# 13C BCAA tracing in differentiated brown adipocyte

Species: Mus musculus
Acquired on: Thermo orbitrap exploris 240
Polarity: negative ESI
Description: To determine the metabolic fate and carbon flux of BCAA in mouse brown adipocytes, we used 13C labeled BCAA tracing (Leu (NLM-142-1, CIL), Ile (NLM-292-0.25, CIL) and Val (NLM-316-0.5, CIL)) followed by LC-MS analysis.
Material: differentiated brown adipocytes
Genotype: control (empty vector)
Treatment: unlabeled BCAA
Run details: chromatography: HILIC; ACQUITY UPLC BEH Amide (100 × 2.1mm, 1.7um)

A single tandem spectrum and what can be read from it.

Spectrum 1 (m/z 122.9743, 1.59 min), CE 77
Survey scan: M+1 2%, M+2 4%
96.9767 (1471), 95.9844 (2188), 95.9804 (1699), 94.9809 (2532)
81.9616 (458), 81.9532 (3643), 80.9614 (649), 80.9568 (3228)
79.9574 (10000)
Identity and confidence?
Reads as inorganic or metal-containing ion. Confidence 0.80.
